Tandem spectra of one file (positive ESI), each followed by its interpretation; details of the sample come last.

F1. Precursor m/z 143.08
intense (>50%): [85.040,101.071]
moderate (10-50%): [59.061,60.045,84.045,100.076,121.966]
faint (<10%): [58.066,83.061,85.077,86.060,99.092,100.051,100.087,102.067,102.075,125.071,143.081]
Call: By mass alone: 102.067 C3H8N3O+, 101.071 C4H9N2O+, 100.076 C5H10NO+, 85.040 C3H5N2O+, 84.045 C4H6NO+, 60.045 C2H6NO+, 59.061 C2H7N2+. Retention 21.3 min.

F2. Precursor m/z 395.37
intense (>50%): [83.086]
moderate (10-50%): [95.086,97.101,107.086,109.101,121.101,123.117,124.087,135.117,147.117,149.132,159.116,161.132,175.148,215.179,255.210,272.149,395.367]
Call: By mass alone: 124.087 C6H10N3+, 123.117 C9H15+, 121.101 C9H13+, 109.101 C8H13+, 107.086 C8H11+, 97.101 C7H13+, 95.086 C7H11+, 83.086 C6H11+. Retention 21.4 min.

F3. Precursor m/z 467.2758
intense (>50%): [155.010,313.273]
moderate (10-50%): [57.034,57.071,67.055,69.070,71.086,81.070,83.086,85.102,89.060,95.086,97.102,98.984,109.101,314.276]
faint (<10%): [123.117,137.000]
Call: By mass alone: 123.117 C9H15+, 109.101 C8H13+, 97.102 C7H13+, 95.086 C7H11+, 89.060 C4H9O2+, 85.102 C6H13+, 83.086 C6H11+, 81.070 C6H9+, 71.086 C5H11+, 69.070 C5H9+, 67.055 C5H7+. Retention 21.4 min.

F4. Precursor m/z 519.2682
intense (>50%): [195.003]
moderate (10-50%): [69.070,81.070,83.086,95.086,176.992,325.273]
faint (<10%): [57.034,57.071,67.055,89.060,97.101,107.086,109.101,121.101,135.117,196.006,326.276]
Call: By mass alone: 135.117 C10H15+, 121.101 C9H13+, 109.101 C8H13+, 97.101 C7H13+, 95.086 C7H11+, 83.086 C6H11+, 81.070 C6H9+, 69.070 C5H9+. Retention 21.3 min.

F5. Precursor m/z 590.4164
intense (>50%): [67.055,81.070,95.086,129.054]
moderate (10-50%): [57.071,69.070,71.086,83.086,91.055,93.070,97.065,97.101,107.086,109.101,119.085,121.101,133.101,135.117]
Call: By mass alone: 135.117 C10H15+, 121.101 C9H13+, 119.085 C9H11+, 109.101 C8H13+, 107.086 C8H11+, 97.101 C7H13+, 97.065 C6H9O+, 95.086 C7H11+, 93.070 C7H9+, 91.055 C7H7+, 83.086 C6H11+, 81.070 C6H9+, 71.086 C5H11+, 69.070 C5H9+, 67.055 C5H7+, 57.071 C4H9+. Often a marker: 91.055 (benzyl or tropylium); isomers are possible. Retention 21.2 min.

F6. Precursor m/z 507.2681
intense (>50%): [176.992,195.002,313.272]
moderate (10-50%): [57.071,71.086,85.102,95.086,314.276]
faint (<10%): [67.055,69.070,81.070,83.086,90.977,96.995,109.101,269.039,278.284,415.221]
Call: By mass alone: 109.101 C8H13+, 95.086 C7H11+, 85.102 C6H13+, 83.086 C6H11+, 81.070 C6H9+, 71.086 C5H11+, 69.070 C5H9+, 57.071 C4H9+. Retention 21.2 min.

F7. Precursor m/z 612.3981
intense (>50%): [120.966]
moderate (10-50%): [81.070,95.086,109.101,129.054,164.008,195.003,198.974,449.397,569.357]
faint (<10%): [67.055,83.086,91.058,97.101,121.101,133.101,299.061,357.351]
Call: By mass alone: 129.054 C6H9O3+, 121.101 C9H13+, 109.101 C8H13+, 97.101 C7H13+, 95.086 C7H11+, 83.086 C6H11+, 81.070 C6H9+, 67.055 C5H7+. Retention 21.3 min.

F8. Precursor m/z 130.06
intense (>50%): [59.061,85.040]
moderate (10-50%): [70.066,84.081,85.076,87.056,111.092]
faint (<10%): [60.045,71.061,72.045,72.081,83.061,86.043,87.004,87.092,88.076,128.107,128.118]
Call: By mass alone: 87.056 C3H7N2O+, 85.040 C3H5N2O+, 71.061 C3H7N2+, 60.045 C2H6NO+, 59.061 C2H7N2+. Retention 21.2 min.

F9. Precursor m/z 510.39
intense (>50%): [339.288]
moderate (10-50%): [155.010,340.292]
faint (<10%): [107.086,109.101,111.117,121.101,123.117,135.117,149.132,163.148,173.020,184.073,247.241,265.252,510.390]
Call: By mass alone: 135.117 C10H15+, 121.101 C9H13+, 109.101 C8H13+. Retention 21.4 min.

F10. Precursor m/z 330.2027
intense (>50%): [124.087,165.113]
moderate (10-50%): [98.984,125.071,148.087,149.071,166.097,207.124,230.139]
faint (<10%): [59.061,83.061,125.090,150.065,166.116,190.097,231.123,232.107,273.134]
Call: By mass alone: 165.113 C7H17O4+, 125.071 C6H9N2O+, 124.087 C6H10N3+, 83.061 C4H7N2+. Retention 21.2 min.

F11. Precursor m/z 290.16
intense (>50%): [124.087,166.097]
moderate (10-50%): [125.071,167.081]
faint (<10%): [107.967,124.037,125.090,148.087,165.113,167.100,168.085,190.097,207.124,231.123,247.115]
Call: By mass alone: 125.071 C6H9N2O+, 124.087 C6H10N3+. Retention 20.9 min.

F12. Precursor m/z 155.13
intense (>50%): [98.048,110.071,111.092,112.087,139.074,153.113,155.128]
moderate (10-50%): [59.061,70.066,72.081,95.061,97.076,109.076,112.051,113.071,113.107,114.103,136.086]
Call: By mass alone: 114.103 C5H12N3+, 113.107 C6H13N2+, 112.087 C5H10N3+, 111.092 C6H11N2+, 110.071 C5H8N3+, 109.076 C6H9N2+, 97.076 C5H9N2+, 95.061 C5H7N2+, 72.081 C4H10N+, 70.066 C4H8N+, 59.061 C2H7N2+. Often a marker: 110.071 (histidine immonium), 70.066 (proline immonium); isomers are possible. Retention 21.1 min.

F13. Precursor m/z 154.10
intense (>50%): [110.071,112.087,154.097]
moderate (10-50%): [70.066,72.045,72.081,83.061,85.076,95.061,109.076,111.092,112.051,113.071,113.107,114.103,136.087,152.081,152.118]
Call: By mass alone: 72.081 C4H10N+, 72.045 C3H6NO+, 70.066 C4H8N+. Often a marker: 70.066 (proline immonium); isomers are possible. Retention 21.0 min.

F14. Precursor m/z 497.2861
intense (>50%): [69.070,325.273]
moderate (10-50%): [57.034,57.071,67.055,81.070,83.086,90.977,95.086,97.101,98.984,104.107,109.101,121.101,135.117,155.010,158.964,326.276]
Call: By mass alone: 121.101 C9H13+, 109.101 C8H13+, 104.107 C5H14NO+, 97.101 C7H13+, 95.086 C7H11+, 83.086 C6H11+, 81.070 C6H9+, 69.070 C5H9+, 67.055 C5H7+. Often a marker: 104.107 (choline); isomers are possible. Retention 21.3 min.

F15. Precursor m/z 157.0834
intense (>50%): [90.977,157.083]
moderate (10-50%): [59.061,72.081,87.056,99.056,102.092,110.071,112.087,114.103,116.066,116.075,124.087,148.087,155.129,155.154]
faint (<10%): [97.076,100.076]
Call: By mass alone: 124.087 C6H10N3+, 112.087 C5H10N3+, 110.071 C5H8N3+, 100.076 C5H10NO+, 99.056 C4H7N2O+, 97.076 C5H9N2+, 87.056 C3H7N2O+. Often a marker: 110.071 (histidine immonium); isomers are possible. Retention 21.3 min.

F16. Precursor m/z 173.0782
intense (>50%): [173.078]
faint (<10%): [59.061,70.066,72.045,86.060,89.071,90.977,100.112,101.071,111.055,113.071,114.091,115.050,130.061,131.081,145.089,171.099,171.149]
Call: By mass alone: 113.071 C5H9N2O+, 101.071 C4H9N2O+. Retention 21.1 min.

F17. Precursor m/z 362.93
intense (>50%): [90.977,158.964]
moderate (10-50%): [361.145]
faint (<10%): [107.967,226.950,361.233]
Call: Reads as salt cluster ion (C2H9O10SNa6+). Retention 21.0 min.

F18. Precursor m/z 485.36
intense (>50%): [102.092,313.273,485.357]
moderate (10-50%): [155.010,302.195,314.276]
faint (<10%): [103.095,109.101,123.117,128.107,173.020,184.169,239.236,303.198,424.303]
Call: By mass alone: 123.117 C9H15+, 102.092 C5H12NO+. Retention 21.2 min.

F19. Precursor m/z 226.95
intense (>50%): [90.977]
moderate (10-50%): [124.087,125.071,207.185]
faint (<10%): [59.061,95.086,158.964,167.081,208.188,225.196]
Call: Not annotated. Retention 21.2 min.

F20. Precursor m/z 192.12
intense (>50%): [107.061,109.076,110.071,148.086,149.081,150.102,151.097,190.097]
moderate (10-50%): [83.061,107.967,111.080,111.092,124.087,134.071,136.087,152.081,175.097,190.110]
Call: By mass alone: 124.087 C6H10N3+, 111.092 C6H11N2+. Retention 20.8 min.

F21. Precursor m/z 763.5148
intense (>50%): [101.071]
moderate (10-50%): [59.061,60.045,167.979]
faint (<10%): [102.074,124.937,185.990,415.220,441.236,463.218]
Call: By mass alone: 101.071 C4H9N2O+, 60.045 C2H6NO+, 59.061 C2H7N2+. Retention 21.1 min.

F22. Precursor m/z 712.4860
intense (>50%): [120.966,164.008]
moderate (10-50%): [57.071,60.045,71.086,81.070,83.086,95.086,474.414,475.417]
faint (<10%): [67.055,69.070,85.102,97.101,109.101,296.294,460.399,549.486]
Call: By mass alone: 109.101 C8H13+, 97.101 C7H13+, 95.086 C7H11+, 85.102 C6H13+, 83.086 C6H11+, 81.070 C6H9+, 71.086 C5H11+, 69.070 C5H9+, 67.055 C5H7+, 60.045 C2H6NO+. Retention 21.1 min.

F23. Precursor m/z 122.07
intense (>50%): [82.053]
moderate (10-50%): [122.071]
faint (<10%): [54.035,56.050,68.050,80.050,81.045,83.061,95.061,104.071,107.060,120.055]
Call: By mass alone: 95.061 C5H7N2+, 83.061 C4H7N2+, 81.045 C4H5N2+. Retention 21.2 min.

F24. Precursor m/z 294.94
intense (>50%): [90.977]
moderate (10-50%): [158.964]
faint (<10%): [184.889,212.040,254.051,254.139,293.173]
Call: Reads as inorganic or metal-containing ion. Retention 21.0 min.

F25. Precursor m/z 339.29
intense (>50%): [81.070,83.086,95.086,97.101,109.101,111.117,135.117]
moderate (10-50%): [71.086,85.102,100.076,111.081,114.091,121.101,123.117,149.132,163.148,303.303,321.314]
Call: By mass alone: 135.117 C10H15+, 121.101 C9H13+, 114.091 C6H12NO+, 111.117 C8H15+, 111.081 C7H11O+, 109.101 C8H13+, 100.076 C5H10NO+, 97.101 C7H13+, 95.086 C7H11+, 85.102 C6H13+, 83.086 C6H11+, 81.070 C6H9+, 71.086 C5H11+. Retention 21.4 min.

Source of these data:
Organism: Nostoc punctiforme
Mass spectrometer: Q Exactive
Preparation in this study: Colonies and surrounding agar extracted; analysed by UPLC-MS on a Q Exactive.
Run details: strain: ATCC 29133 (PCC 73102); medium: BG11 agar (with nitrogen); genotype: pks2 knockout; extract: colony and surrounding agar
Data set: Nostoc punctiforme ATCC 29133
